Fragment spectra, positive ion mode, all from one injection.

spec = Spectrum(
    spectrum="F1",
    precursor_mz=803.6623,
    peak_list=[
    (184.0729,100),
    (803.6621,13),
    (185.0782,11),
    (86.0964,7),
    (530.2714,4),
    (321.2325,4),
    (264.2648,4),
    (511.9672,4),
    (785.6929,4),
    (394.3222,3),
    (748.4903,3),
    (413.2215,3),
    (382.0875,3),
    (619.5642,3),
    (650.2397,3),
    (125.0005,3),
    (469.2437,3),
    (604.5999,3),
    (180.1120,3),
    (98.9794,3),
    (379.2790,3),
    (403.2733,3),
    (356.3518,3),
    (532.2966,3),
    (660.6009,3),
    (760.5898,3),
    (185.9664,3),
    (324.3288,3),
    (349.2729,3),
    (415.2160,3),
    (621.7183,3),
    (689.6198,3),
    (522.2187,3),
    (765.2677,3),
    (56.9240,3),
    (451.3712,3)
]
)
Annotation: Ion formula probably C45H92N2O7P+. Class: Glycerophospholipids. Retention time: 519 s.

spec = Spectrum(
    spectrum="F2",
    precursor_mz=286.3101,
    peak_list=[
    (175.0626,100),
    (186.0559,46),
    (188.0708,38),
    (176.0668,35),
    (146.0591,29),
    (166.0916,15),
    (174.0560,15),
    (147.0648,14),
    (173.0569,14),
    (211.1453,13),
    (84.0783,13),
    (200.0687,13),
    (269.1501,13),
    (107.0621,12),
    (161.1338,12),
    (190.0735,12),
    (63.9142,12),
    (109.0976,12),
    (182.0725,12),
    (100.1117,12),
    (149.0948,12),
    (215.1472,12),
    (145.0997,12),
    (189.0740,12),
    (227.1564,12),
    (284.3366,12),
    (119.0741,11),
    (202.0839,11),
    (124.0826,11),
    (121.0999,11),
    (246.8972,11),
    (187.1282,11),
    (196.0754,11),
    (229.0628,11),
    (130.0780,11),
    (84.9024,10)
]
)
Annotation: By mass alone: 100.1117 C6H14N+. Retention time: 549 s.

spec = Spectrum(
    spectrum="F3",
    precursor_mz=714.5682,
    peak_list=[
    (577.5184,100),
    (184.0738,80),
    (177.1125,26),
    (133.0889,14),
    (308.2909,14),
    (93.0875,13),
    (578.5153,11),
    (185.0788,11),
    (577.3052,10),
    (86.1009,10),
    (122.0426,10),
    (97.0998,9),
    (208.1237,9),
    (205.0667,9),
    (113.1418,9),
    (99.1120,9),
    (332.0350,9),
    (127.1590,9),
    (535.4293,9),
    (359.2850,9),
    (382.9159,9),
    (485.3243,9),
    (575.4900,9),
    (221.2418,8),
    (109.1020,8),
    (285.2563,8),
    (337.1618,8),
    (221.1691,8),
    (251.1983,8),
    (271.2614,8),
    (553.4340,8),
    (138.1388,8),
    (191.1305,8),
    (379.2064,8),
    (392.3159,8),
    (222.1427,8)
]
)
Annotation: By mass alone: 109.1020 C8H13+, 97.0998 C7H13+. Retention time: 556 s.

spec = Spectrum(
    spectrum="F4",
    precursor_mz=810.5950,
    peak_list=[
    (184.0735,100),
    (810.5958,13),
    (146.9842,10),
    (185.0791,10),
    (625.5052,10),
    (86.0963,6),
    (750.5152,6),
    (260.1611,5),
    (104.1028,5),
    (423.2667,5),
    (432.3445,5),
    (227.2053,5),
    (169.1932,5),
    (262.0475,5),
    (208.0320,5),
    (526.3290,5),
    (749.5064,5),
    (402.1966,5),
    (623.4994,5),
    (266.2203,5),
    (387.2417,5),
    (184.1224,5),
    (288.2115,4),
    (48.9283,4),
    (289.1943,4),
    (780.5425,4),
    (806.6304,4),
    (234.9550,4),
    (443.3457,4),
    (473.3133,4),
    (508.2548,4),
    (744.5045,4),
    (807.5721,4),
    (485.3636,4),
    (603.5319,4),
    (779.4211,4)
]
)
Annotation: A weak lead: PC 38:4, C46H84NO8P, [M+H]+. Retention time: 586 s.

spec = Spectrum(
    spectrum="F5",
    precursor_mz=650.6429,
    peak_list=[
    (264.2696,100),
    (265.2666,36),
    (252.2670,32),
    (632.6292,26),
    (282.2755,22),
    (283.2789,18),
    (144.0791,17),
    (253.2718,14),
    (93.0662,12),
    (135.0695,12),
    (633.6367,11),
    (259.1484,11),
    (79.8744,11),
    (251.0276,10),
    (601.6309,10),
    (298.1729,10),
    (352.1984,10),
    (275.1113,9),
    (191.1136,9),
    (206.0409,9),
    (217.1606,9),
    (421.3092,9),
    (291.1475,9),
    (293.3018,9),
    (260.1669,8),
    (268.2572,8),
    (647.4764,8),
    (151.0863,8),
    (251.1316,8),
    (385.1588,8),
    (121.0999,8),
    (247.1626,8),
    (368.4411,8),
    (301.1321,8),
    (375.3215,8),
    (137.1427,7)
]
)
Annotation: Precursor loses H2O to 632.6292. Ion C42H84NO3+, likely [M+H]+ of C42H83NO3; structure open. Class: Sphingolipids. Retention time: 602 s.

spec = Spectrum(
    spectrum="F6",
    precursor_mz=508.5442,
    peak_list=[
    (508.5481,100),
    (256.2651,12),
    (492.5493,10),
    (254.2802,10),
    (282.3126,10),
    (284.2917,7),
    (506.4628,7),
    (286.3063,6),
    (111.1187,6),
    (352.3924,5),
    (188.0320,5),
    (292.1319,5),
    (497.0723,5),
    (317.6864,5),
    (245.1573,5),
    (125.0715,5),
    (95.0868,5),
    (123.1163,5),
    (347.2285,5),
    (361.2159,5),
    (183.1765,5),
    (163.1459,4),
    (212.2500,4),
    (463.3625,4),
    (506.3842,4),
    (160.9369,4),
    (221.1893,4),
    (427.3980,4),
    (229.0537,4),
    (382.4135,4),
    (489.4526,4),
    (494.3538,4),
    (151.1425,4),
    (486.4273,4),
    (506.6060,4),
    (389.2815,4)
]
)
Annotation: Ion formula probably C34H70NO+. Retention time: 612 s.

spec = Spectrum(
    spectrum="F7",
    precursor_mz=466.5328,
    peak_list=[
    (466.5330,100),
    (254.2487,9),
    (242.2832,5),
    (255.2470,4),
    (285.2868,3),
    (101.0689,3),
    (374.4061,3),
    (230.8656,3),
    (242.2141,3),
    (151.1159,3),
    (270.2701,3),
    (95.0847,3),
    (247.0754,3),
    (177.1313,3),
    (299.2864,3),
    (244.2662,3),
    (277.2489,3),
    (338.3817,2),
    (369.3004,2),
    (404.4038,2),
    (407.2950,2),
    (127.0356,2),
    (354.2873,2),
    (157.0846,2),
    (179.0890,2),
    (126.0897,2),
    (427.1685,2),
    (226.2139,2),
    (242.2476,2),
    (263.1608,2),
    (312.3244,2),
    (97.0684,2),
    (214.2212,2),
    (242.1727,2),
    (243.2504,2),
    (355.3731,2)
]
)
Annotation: Ion formula probably C32H68N+. This scan alone may not settle the call. Retention time: 624 s.

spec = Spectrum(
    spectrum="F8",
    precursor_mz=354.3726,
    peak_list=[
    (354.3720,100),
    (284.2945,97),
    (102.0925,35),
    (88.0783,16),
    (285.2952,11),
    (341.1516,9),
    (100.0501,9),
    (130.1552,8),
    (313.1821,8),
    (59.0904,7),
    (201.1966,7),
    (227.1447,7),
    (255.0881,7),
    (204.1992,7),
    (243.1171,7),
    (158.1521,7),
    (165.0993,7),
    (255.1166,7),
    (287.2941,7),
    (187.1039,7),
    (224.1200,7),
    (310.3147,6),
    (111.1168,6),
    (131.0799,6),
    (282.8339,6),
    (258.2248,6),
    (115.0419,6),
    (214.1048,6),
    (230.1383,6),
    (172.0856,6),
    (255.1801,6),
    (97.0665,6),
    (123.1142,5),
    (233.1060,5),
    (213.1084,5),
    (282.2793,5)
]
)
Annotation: Ion C23H48NO+, likely [M+H]+ of C23H47NO; structure open. Retention time: 625 s.
Chance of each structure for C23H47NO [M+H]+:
- 0.07 amylamine-C18:0, CCCCCCCCCCCCCCCCCC(=O)NCCCCC
- 0.05 N-(3-methylbutyl)octadecanamide, CCCCCCCCCCCCCCCCCC(=O)NCCC(C)C
- 0.88 none of these

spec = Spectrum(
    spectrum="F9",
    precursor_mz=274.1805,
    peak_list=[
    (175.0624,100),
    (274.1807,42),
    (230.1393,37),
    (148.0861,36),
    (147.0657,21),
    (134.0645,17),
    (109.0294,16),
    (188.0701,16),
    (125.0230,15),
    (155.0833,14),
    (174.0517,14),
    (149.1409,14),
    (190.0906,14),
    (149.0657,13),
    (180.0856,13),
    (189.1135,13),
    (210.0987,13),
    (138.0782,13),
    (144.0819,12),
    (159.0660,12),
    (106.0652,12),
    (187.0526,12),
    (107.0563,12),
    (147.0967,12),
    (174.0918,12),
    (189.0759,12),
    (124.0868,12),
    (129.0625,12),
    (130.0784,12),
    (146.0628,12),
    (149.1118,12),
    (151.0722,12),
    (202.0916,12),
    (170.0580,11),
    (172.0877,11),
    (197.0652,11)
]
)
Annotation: Ion C17H24NO2+, likely [M+H]+ of C17H23NO2; structure open. Some main peaks are unassigned, so the spectrum may be mixed. Retention time: 661 s.

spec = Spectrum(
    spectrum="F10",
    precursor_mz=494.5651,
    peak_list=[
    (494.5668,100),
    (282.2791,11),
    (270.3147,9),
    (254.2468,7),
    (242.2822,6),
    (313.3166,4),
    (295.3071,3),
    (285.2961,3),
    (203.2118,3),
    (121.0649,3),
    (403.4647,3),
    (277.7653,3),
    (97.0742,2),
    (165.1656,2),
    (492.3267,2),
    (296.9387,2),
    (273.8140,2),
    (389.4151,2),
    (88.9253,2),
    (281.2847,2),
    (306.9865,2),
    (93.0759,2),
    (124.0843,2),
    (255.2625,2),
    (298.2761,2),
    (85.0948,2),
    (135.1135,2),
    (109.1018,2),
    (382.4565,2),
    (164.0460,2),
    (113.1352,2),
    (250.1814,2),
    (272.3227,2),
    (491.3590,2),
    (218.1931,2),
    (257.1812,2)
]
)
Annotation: Ion formula probably C34H72N+. Retention time: 673 s.

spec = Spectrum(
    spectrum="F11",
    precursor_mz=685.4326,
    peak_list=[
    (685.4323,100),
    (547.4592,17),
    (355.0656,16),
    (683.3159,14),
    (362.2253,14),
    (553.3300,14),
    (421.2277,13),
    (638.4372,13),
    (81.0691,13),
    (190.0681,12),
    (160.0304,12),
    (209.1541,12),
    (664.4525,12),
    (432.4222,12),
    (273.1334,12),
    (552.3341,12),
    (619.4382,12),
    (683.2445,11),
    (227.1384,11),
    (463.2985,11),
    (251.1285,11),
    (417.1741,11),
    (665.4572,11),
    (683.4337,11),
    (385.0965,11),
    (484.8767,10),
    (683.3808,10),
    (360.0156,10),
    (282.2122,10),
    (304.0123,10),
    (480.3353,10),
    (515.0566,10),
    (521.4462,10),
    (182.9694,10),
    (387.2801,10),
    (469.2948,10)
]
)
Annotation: Ion formula probably C42H63NaO4P+. This ion alone may not settle the call. Retention time: 686 s.

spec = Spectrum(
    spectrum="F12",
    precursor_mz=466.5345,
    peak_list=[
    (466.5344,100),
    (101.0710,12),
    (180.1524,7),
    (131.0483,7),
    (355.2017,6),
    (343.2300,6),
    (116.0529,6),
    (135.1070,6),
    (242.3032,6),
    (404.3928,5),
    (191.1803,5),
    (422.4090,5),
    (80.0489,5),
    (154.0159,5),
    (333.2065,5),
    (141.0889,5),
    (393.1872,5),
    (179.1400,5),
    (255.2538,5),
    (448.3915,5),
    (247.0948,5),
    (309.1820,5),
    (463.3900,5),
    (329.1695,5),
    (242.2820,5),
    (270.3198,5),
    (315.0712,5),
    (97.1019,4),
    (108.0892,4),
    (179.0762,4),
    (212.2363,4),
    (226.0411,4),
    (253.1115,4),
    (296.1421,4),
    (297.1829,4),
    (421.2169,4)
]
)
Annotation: Ion formula probably C32H68N+. Retention time: 689 s.

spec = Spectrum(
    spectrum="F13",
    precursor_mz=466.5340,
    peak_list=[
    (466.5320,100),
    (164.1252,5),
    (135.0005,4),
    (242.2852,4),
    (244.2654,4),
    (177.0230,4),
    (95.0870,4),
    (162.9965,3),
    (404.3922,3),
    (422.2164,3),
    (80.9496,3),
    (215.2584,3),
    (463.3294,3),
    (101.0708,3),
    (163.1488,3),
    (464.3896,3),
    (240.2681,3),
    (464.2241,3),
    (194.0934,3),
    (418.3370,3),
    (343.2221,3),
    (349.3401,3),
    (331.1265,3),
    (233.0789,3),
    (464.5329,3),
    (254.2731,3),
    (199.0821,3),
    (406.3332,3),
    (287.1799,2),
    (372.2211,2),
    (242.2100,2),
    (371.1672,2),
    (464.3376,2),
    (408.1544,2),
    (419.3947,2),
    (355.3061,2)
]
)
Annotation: Ion formula probably C32H68N+. Retention time: 751 s.

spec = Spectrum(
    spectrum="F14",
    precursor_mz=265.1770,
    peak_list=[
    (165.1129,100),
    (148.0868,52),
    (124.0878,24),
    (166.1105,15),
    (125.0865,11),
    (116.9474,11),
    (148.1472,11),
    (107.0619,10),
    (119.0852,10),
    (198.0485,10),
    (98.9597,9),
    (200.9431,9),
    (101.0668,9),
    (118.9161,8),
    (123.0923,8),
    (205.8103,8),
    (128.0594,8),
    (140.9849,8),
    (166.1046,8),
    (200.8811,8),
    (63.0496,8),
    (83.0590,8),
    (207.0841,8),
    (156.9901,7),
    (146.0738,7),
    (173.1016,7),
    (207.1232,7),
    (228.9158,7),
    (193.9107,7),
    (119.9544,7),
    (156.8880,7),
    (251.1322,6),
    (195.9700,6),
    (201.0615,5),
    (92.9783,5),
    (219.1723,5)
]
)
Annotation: Unassigned. Retention time: 802 s.

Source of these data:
Species: Pseudomonas aeruginosa
Acquired on: maXis
Strain: PACF08
Treatment: no bicarbonate (control)
Data set: Bicarbonate and Pseudomonas 3D
Keywords: 3D Microbial culture
